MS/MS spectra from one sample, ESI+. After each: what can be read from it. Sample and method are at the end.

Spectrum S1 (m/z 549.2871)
79.0544 = 7 C6H7+; 81.0336 = 10 C5H5O+; 83.0492 = 9 C5H7O+; 87.0442 = 8 C4H7O2+; 89.0598 = 46 C4H9O2+; 90.0631 = 5; 95.0491 = 6 C6H7O+; 133.0860 = 19; 177.1121 = 6; 549.2881 = 100 precursor
-> [M+Na]+ of C24H46O12; best candidate, uncertain: O=C(CCCCCCC(=O)OCCOCCOCCOCCO)OCCOCCOCCOCCO. Another ion of the same compound would help confirm this. Estimated probability 0.67. tR 3.7 min.

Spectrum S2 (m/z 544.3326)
81.0337 = 5 C5H5O+; 83.0492 = 5 C5H7O+; 83.0856 = 7 C6H11+; 89.0597 = 24 C4H9O2+; 111.0805 = 5 C7H11O+; 133.0859 = 12; 183.1017 = 7 C10H15O3+; 201.1121 = 100 C10H17O4+; 245.1382 = 17 C12H21O5+; 289.1641 = 11 C14H25O6+
-> [M+NH4]+ of C24H46O12; best candidate, uncertain: O=C(CCCCCCC(=O)OCCOCCOCCOCCO)OCCOCCOCCOCCO. Class: Fatty Acyls. Estimated probability 0.60. tR 3.7 min.
Ranked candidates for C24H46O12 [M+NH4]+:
- O=C(CCCCCCC(=O)OCCOCCOCCOCCO)OCCOCCOCCOCCO, p=60%
- none of these, p=40%

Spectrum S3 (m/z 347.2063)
89.0597 = 11 C4H9O2+; 97.1012 = 19 C7H13+; 99.0440 = 27 C5H7O2+; 107.0855 = 8 C8H11+; 125.0961 = 18 C8H13O+; 197.1172 = 19 C11H17O3+; 215.1280 = 100 C11H19O4+; 259.1539 = 27 C13H23O5+ (loss of C4H8O2); 303.1798 = 8 C15H27O6+ (loss of C2H4O); 347.2066 = 7 precursor
-> Likely formula C17H30O7 ([M+H]+, ion C17H31O7+). Estimated probability 0.86. tR 3.8 min.
Ranked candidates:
- 1,4,7,10,13-pentaoxacyclodocosane-14,22-dione, O=C1CCCCCCCC(=O)OCCOCCOCCOCCO1 as [M+H]+, p=48%
- bis[2-(2-hydroxyethoxy)ethyl] nonanedioate, O=C(CCCCCCCC(=O)OCCOCCO)OCCOCCO as [M+H-H2O]+, p=10%
- none of these, p=42%

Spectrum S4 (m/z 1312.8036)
79.0544 = 6 C6H7+; 81.0336 = 12 C5H5O+; 83.0492 = 5 C5H7O+; 87.0441 = 33 C4H7O2+; 89.0598 = 100 C4H9O2+; 95.0493 = 6 C6H7O+; 131.0704 = 7 C6H11O3+; 131.0855 = 5; 133.0859 = 50; 177.1123 = 11
-> [M+NH4]+ of C58H118O30; best candidate, uncertain: OCCOCCOCCOCCOCCOCCOCCOCCOCCOCCOCCOCCOCCOCCOCCOCCOCCOCCOCCOCCOCCOCCOCCOCCOCCOCCOCCOCCOCCO. Estimated probability 0.50. tR 3.8 min.
Ranked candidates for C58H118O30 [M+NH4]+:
- OCCOCCOCCOCCOCCOCCOCCOCCOCCOCCOCCOCCOCCOCCOCCOCCOCCOCCOCCOCCOCCOCCOCCOCCOCCOCCOCCOCCOCCO, p=50%
- none of these, p=50%

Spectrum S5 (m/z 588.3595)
79.0544 = 66 C6H7+; 81.0337 = 99 C5H5O+; 81.0700 = 41 C6H9+; 83.0493 = 77 C5H7O+; 89.0598 = 59 C4H9O2+; 91.0543 = 38 C7H7+; 93.0699 = 39 C7H9+; 95.0492 = 47 C6H7O+; 131.0856 = 35; 201.1120 = 100 C10H17O4+
-> Likely formula C26H50O13 ([M+NH4]+, ion C26H54NO13+). This scan alone may not settle the call. Estimated probability 0.86. tR 3.8 min.
Ranked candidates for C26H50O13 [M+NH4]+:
- O=C(CCCCCCC(=O)OCCOCCOCCOCCOCCO)OCCOCCOCCOCCO (in silico), p=15%
- none of these, p=85%

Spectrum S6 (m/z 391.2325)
73.0286 = 12 C3H5O2+; 79.0544 = 10 C6H7+; 89.0598 = 37 C4H9O2+; 97.1013 = 20 C7H13+; 99.0440 = 28 C5H7O2+; 125.0960 = 19 C8H13O+; 197.1172 = 20 C11H17O3+; 215.1281 = 100 C11H19O4+; 259.1544 = 34 C13H23O5+; 303.1804 = 13 C15H27O6+ (loss of C4H8O2)
-> Likely formula C19H34O8 ([M+H]+, ion C19H35O8+). Estimated probability 0.78. tR 3.9 min.
Ranked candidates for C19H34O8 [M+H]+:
- O=C1CCCCCCCC(=O)OCCOCCOCCOCCOCCO1 (in silico), p=19%
- none of these, p=81%

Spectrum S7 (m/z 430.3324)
81.0335 = 5 C5H5O+; 87.0441 = 3 C4H7O2+; 89.0597 = 6; 100.0757 = 3 C5H10NO+; 128.0706 = 27 C6H10NO2+; 131.0854 = 3; 133.0858 = 4; 161.1325 = 4 C12H17+; 273.2212 = 4 C19H29O+; 430.3317 = 100 precursor
-> Likely formula C27H43NO3 ([M+H]+, ion C27H44NO3+). Estimated probability 0.87. tR 3.9 min.

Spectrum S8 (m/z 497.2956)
89.0597 = 13 C4H9O2+; 97.1012 = 8 C7H13+; 99.0440 = 3; 125.0961 = 8 C8H13O+; 133.0859 = 6; 215.1279 = 100 C11H19O4+; 216.1314 = 6; 259.1538 = 11 C13H23O5+; 303.1797 = 6 C15H27O6+
-> Likely formula C23H44O11 ([M+H]+, ion C23H45O11+). Estimated probability 0.86. tR 4.0 min.
Ranked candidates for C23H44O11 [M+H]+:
- O=C(CCCCCCCC(=O)OCCOCCOCCOCCO)OCCOCCOCCO (in silico), p=8%
- O=C(O)CCCCCCCC(=O)OCCOCCOCCOCCOCCOCCOCCO (in silico), p=5%
- none of these, p=87%

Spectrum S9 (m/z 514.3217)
89.0597 = 13 C4H9O2+; 97.1012 = 5 C7H13+; 125.0961 = 6 C8H13O+; 133.0859 = 7; 215.1279 = 100 C11H19O4+; 216.1312 = 4; 259.1538 = 11 C13H23O5+; 303.1798 = 7; 347.2061 = 3; 479.2852 = 3
-> Likely formula C23H44O11 ([M+NH4]+, ion C23H48NO11+). Estimated probability 0.87. tR 4.0 min.
Ranked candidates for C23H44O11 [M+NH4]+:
- O=C(O)CCCCCCCC(=O)OCCOCCOCCOCCOCCOCCOCCO (in silico), p=15%
- O=C(CCCCCCCC(=O)OCCOCCOCCOCCO)OCCOCCOCCO (in silico), p=7%
- none of these, p=78%

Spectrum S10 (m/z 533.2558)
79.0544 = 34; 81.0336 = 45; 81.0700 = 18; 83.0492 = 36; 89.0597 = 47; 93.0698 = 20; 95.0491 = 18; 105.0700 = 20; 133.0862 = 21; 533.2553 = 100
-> Candidate ion formulas, none certain: C29H41O7S+ (100% of fragment height); C23H42NaO12+ (100% of fragment height); C20H41N2O14+ (100% of fragment height). Top candidate: [M+H]+ of C29H40O7S. Assuming C29H41O7S+: fragments: 105.0700 C8H9+, 95.0491 C6H7O+, 93.0698 C7H9+, 83.0492 C5H7O+, 81.0700 C6H9+, 81.0336 C5H5O+, 79.0544 C6H7+. tR 4.0 min.

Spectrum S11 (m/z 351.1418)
87.0442 = 15 C4H7O2+; 89.0597 = 11 C4H9O2+; 91.0542 = 12 C7H7+; 93.0700 = 14 C7H9+; 131.0857 = 18; 149.0963 = 35 C10H13O+; 209.1177 = 14 C12H17O3+; 231.0998 = 13 C12H16NaO3+; 291.1202 = 73 C14H20NaO5+ (loss of C2H4O2); 351.1420 = 100 precursor
-> Ion formula probably C16H24NaO7+. Estimated probability 0.51. tR 4.0 min.

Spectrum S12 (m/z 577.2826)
79.0544 = 45 C6H7+; 81.0336 = 57 C5H5O+; 81.0700 = 26 C6H9+; 83.0492 = 45 C5H7O+; 89.0597 = 54 C4H9O2+; 91.0543 = 23 C7H7+; 95.0490 = 32 C6H7O+; 131.0855 = 22; 133.0860 = 24; 577.2829 = 100 precursor
-> Likely formula C25H46O13 ([M+Na]+, ion C25H46NaO13+). Another ion of the same compound would help confirm this. Estimated probability 0.84. tR 4.1 min.

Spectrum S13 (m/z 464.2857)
73.0287 = 16 C3H5O2+; 87.0442 = 15 C4H7O2+; 89.0597 = 100 C4H9O2+; 93.0700 = 18 C7H9+; 102.0677 = 9; 121.0648 = 97 C8H9O+; 133.0859 = 54; 165.0911 = 42 C10H13O2+; 177.1123 = 14; 209.1168 = 13 C12H17O3+
-> [M+NH4]+ of C22H38O9; best candidate, uncertain: OCCOCCOCCOCCOCCOCCOCCOCCOc1ccccc1. Estimated probability 0.57. tR 4.1 min.
Ranked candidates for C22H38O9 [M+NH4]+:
- OCCOCCOCCOCCOCCOCCOCCOCCOc1ccccc1, p=57%
- C#CCOCCOCCOCCOCCOCCOCCOCCOCCOCC#C, p=3%
- none of these, p=40%

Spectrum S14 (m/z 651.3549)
79.0544 = 61 C6H7+; 81.0336 = 100 C5H5O+; 83.0492 = 65 C5H7O+; 89.0597 = 46 C4H9O2+; 91.0542 = 41 C7H7+; 93.0699 = 35 C7H9+; 95.0491 = 44 C6H7O+; 105.0699 = 36 C8H9+; 131.0855 = 37; 651.3562 = 53 precursor
-> Likely formula C29H56O14 ([M+Na]+, ion C29H56NaO14+). Another ion of the same compound would help confirm this. Estimated probability 0.81. tR 4.1 min.

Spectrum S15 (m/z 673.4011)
79.0544 = 14 C6H7+; 81.0336 = 18 C5H5O+; 83.0492 = 13 C5H7O+; 87.0441 = 10 C4H7O2+; 89.0597 = 50 C4H9O2+; 95.0491 = 9 C6H7O+; 125.0961 = 9 C8H13O+; 133.0859 = 23; 215.1279 = 100 C11H19O4+; 259.1538 = 15 C13H23O5+
-> Ion formula probably C31H61O15+. Estimated probability 0.54. tR 4.1 min.
Ranked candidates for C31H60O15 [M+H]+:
- O=C(O)CCCCCCCC(=O)OCCOCCOCCOCCOCCOCCOCCOCCOCCOCCOCCO (in silico), p=21%
- none of these, p=79%

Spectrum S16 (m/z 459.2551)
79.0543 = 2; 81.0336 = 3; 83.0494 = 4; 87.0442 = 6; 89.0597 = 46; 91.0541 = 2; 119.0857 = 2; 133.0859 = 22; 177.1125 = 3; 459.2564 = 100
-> Low-mass fragments fit 91.0541 C7H7+, 89.0597 C4H9O2+, 87.0442 C4H7O2+, 83.0494 C5H7O+, 81.0336 C5H5O+, 79.0543 C6H7+. Candidate ion formulas, none certain: C21H40NaO9+ (96% of fragment height). tR 4.1 min.

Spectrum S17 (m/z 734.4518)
79.0544 = 14 C6H7+; 81.0336 = 22 C5H5O+; 83.0492 = 13 C5H7O+; 89.0597 = 44 C4H9O2+; 95.0491 = 9 C6H7O+; 125.0960 = 9 C8H13O+; 133.0858 = 22; 215.1278 = 100 C11H19O4+; 259.1536 = 16 C13H23O5+; 303.1795 = 9 C15H27O6+
-> Likely formula C33H64O16 ([M+NH4]+, ion C33H68NO16+). This scan alone may not settle the call. Estimated probability 0.80. tR 4.2 min.

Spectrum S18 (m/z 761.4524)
79.0544 = 54 C6H7+; 81.0336 = 81 C5H5O+; 83.0492 = 47 C5H7O+; 89.0597 = 85 C4H9O2+; 91.0542 = 31 C7H7+; 95.0491 = 36 C6H7O+; 105.0699 = 31 C8H9+; 131.0855 = 31; 133.0858 = 37; 215.1279 = 100 C11H19O4+
-> Ion formula probably C35H69O17+. Another ion of the same compound would help confirm this. Estimated probability 0.69. tR 4.2 min.

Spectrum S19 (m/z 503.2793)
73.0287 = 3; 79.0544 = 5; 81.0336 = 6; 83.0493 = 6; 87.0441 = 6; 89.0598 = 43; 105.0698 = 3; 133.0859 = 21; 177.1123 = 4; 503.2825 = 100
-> Low-mass fragments fit 105.0698 C8H9+, 89.0598 C4H9O2+, 87.0441 C4H7O2+, 83.0493 C5H7O+, 81.0336 C5H5O+, 79.0544 C6H7+, 73.0287 C3H5O2+. tR 4.2 min.

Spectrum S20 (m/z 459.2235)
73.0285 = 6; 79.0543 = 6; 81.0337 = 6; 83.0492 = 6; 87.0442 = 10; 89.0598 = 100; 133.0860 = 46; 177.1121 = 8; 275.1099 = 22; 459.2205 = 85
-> Candidate ion formulas, none certain: C22H35O10+ (89% of fragment height). Top candidate: [M+H]+ of C22H34O10. Assuming C22H35O10+: assigned ions: 89.0598 C4H9O2+, 87.0442 C4H7O2+, 83.0492 C5H7O+, 81.0337 C5H5O+, 79.0543 C6H7+, 73.0285 C3H5O2+. tR 4.2 min.

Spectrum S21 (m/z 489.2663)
73.0286 = 15 C3H5O2+; 79.0544 = 17 C6H7+; 81.0337 = 16 C5H5O+; 83.0492 = 14 C5H7O+; 89.0597 = 25 C4H9O2+; 93.0701 = 11 C7H9+; 97.0647 = 9 C6H9O+; 131.0852 = 9; 133.0859 = 13; 489.2674 = 100 precursor
-> Ion formula probably C22H42NaO10+. Another ion of the same compound would help confirm this. Estimated probability 0.55. tR 4.2 min.

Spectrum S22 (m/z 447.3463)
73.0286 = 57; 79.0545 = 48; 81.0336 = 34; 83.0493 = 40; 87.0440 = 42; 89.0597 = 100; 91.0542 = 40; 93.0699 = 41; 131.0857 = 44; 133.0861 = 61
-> Low-mass fragments fit 93.0699 C7H9+, 91.0542 C7H7+, 89.0597 C4H9O2+, 87.0440 C4H7O2+, 83.0493 C5H7O+, 81.0336 C5H5O+, 79.0545 C6H7+, 73.0286 C3H5O2+. tR 4.2 min.

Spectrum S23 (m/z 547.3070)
79.0544 = 13 C6H7+; 81.0337 = 19 C5H5O+; 83.0493 = 14 C5H7O+; 87.0441 = 13 C4H7O2+; 89.0598 = 69 C4H9O2+; 91.0542 = 8 C7H7+; 95.0492 = 8 C6H7O+; 131.0856 = 8; 133.0860 = 31; 547.3087 = 100 precursor
-> Ion formula probably C25H48NaO11+. Another ion of the same compound would help confirm this. Estimated probability 0.62. tR 4.2 min.

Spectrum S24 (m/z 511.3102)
73.0287 = 10 C3H5O2+; 79.0544 = 11 C6H7+; 81.0337 = 11 C5H5O+; 83.0493 = 13 C5H7O+; 89.0598 = 34 C4H9O2+; 121.1012 = 9 C9H13+; 133.0859 = 15; 199.1331 = 11 C11H19O3+; 229.1436 = 100 C12H21O4+; 273.1696 = 11 C14H25O5+
-> Ion formula probably C24H47O11+. Estimated probability 0.68. tR 4.3 min.

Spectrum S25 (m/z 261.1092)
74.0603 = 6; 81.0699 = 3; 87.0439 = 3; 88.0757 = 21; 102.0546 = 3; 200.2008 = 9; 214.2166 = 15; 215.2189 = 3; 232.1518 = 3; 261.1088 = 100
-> Ion formula probably C13H18NaO4+. Another ion of the same compound would help confirm this. tR 4.3 min.

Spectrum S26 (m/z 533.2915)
73.0287 = 22 C3H5O2+; 79.0544 = 40 C6H7+; 81.0336 = 41 C5H5O+; 83.0493 = 39 C5H7O+; 89.0597 = 56 C4H9O2+; 93.0699 = 23 C7H9+; 95.0491 = 22 C6H7O+; 95.0855 = 21 C7H11+; 133.0860 = 29; 533.2936 = 100 precursor
-> Ion formula probably C24H46NaO11+. Another ion of the same compound would help confirm this. Estimated probability 0.72. tR 4.3 min.

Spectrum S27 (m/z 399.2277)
107.0491 = 32 C7H7O+; 108.0807 = 16 C7H10N+; 126.0914 = 4; 150.0914 = 15 C9H12NO+; 168.1020 = 100 C9H14NO2+; 169.1055 = 3; 274.1436 = 12 C16H20NO3+; 275.1751 = 14 C16H23N2O2+; 293.1857 = 30 C16H25N2O3+
-> Likely formula C23H30N2O4 ([M+H]+, ion C23H31N2O4+). Estimated probability 0.85. tR 4.3 min.

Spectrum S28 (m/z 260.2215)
56.0499 = 3 C3H6N+; 57.0703 = 6 C4H9+; 74.0603 = 16 C3H8NO+; 88.0758 = 44 C4H10NO+; 102.0551 = 4 C4H8NO2+; 120.0657 = 7 C4H10NO3+; 200.2008 = 3 C12H26NO+ (loss of C2H4O2); 214.2166 = 41 C13H28NO+ (loss of CH2O2); 242.2120 = 6 C14H28NO2+ (loss of H2O); 260.2220 = 100 precursor
-> Likely formula C14H29NO3 ([M+H]+, ion C14H30NO3+). Class: Carboxylic acids and derivatives. Estimated probability 0.98. tR 4.3 min.
Ranked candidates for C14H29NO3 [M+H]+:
- CCCCCCCCCCN(CCO)CC(=O)O (in silico), p=7%
- CCCCCCCCCCNC(C(=O)O)C(C)O, p=4%
- none of these, p=89%

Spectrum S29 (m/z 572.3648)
79.0544 = 55 C6H7+; 81.0337 = 63 C5H5O+; 81.0701 = 32 C6H9+; 83.0493 = 54 C5H7O+; 87.0442 = 35 C4H7O2+; 89.0598 = 91 C4H9O2+; 95.0492 = 33 C6H7O+; 131.0856 = 31; 133.0860 = 41; 229.1436 = 100 C12H21O4+
-> Likely formula C26H50O12 ([M+NH4]+, ion C26H54NO12+). Estimated probability 0.75. tR 4.3 min.
Ranked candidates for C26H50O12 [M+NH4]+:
- O=C(CCCCCCCCC(=O)OCCOCCOCCOCCO)OCCOCCOCCOCCO, p=17%
- O=C(O)CCCCCCCCC(=O)OCCOCCOCCOCCOCCOCCOCCOCCO (in silico), p=5%
- none of these, p=78%

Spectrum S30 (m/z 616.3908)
79.0544 = 10 C6H7+; 81.0337 = 12 C5H5O+; 81.0700 = 7 C6H9+; 83.0493 = 10 C5H7O+; 89.0598 = 30 C4H9O2+; 93.0699 = 6 C7H9+; 133.0860 = 15; 229.1435 = 100 C12H21O4+; 273.1694 = 12 C14H25O5+; 317.1959 = 7 C16H29O6+
-> Likely formula C28H54O13 ([M+NH4]+, ion C28H58NO13+). Estimated probability 0.79. tR 4.3 min.

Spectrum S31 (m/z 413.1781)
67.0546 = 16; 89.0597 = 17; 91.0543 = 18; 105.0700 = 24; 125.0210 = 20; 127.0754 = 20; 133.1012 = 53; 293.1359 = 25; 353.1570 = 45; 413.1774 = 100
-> Losses from the precursor: C2H4O2 to 353.1570. Low-mass fragments fit 127.0754 C7H11O2+, 105.0700 C8H9+, 91.0543 C7H7+, 89.0597 C4H9O2+, 67.0546 C5H7+. Candidate ion formulas, none certain: C18H30NaO9+ (100% of fragment height). tR 4.3 min.

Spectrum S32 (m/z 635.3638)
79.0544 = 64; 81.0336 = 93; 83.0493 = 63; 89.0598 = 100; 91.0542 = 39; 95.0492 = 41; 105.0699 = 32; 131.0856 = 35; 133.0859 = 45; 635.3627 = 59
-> Low-mass fragments fit 105.0699 C8H9+, 95.0492 C6H7O+, 91.0542 C7H7+, 89.0598 C4H9O2+, 83.0493 C5H7O+, 81.0336 C5H5O+, 79.0544 C6H7+. Candidate ion formulas, none certain: C31H55O13+ (100% of fragment height). tR 4.3 min.

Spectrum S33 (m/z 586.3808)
73.0287 = 14 C3H5O2+; 79.0544 = 13 C6H7+; 81.0336 = 16 C5H5O+; 83.0492 = 14 C5H7O+; 87.0442 = 9 C4H7O2+; 89.0597 = 39 C4H9O2+; 95.0491 = 9 C6H7O+; 133.0860 = 19; 199.1329 = 100 C11H19O3+; 229.1433 = 13 C12H21O4+
-> Ion formula probably C27H56NO12+. This scan alone may not settle the call. Estimated probability 0.76. tR 4.4 min.

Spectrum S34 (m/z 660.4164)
79.0544 = 39 C6H7+; 81.0337 = 55 C5H5O+; 83.0493 = 40 C5H7O+; 89.0598 = 51 C4H9O2+; 91.0543 = 24 C7H7+; 93.0700 = 22 C7H9+; 95.0492 = 25 C6H7O+; 105.0699 = 23 C8H9+; 133.0860 = 28; 229.1435 = 100 C12H21O4+
-> Likely formula C30H58O14 ([M+NH4]+, ion C30H62NO14+). Estimated probability 0.83. tR 4.4 min.
Ranked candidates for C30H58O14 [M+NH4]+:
- O=C(O)CCCCCCCCC(=O)OCCOCCOCCOCCOCCOCCOCCOCCOCCOCCO (in silico), p=13%
- none of these, p=87%

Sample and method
Organism: Homo sapiens
Instrument: Q Exactive
Swab type: S1
Method: C18 RP-UHPLC Q Exactive positive
Extract: 90% methanol
Material: feces
Data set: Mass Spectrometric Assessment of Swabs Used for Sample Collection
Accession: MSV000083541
